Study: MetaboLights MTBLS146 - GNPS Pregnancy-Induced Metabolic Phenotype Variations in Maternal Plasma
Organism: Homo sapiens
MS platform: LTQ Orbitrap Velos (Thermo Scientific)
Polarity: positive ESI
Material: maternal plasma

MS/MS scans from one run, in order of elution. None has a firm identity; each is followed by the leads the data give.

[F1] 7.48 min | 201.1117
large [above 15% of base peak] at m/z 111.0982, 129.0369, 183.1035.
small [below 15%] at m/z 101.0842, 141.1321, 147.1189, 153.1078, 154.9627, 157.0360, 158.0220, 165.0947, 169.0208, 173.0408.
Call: Ion formula probably C10H17O4+. This scan alone may not settle the call. Much of the strong signal is not assigned to this ion.

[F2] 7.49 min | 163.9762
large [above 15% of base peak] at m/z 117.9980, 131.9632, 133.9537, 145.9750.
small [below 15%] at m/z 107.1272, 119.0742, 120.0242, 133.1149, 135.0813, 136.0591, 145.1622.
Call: Reads as inorganic or metal-containing ion. This scan alone may not settle the call.

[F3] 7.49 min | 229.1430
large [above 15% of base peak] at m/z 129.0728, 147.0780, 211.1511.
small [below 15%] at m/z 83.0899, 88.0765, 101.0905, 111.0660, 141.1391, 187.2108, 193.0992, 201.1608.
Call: Ion formula probably C12H21O4+. This scan alone may not settle the call. Much of the strong signal is not assigned to this ion.

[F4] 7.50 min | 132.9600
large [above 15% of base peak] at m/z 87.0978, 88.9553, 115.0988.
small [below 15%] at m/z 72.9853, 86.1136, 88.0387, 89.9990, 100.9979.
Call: Reads as inorganic or metal-containing ion. This scan alone may not settle the call.

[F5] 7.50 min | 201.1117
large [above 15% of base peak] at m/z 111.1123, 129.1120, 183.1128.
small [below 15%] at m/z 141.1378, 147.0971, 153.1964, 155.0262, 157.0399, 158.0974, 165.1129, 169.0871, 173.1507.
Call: Ion formula probably C10H17O4+. This scan alone may not settle the call. Much of the strong signal is not assigned to this ion.

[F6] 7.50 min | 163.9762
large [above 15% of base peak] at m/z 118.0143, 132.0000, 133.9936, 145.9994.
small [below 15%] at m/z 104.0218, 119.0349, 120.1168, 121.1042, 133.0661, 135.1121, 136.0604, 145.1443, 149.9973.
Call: Reads as inorganic or metal-containing ion. This scan alone may not settle the call.

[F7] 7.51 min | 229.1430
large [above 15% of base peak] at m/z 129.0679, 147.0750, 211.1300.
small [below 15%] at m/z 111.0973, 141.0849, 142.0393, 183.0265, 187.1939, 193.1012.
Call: C12H21O4+; most likely C12H20O4 as [M+H]+. No structure assigned.

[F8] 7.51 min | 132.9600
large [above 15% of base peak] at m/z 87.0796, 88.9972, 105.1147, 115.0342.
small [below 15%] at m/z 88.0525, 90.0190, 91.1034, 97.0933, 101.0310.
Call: Reads as inorganic or metal-containing ion. This scan alone may not settle the call.

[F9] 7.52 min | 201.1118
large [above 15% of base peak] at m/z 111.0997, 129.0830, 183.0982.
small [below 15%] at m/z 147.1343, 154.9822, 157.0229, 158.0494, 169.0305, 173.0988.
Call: Ion formula probably C10H17O4+. This scan alone may not settle the call. Much of the strong signal is not assigned to this ion.

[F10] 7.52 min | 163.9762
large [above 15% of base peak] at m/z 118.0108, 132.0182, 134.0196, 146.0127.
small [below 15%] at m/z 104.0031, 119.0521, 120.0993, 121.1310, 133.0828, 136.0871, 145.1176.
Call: Reads as inorganic or metal-containing ion. This scan alone may not settle the call.

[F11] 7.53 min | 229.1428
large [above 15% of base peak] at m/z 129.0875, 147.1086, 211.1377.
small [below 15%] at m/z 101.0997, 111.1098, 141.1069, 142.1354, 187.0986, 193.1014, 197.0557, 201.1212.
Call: Ion formula probably C12H21O4+. This scan alone may not settle the call. Much of the strong signal is not assigned to this ion.

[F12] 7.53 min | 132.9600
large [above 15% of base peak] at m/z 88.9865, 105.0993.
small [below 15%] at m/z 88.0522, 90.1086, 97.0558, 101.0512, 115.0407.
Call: Reads as inorganic or metal-containing ion. This scan alone may not settle the call.

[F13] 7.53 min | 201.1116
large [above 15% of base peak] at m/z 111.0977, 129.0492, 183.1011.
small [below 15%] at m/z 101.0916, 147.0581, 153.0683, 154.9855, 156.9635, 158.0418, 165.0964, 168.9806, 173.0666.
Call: Ion formula probably C10H17O4+. This scan alone may not settle the call. Much of the strong signal is not assigned to this ion.

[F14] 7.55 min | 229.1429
large [above 15% of base peak] at m/z 129.1299, 147.0782, 211.1346 [C12H19O3+ loss of H2O].
small [below 15%] at m/z 101.1008, 111.0934, 141.1076, 142.1669, 187.1379, 193.1274, 197.0587, 215.1634.
Call: C12H21O4+; most likely C12H20O4 as [M+H]+. No structure assigned. This scan alone may not settle the call.

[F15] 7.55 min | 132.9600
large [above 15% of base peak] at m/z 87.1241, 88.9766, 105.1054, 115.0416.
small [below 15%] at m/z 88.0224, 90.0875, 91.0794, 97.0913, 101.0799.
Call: Reads as inorganic or metal-containing ion. This scan alone may not settle the call.
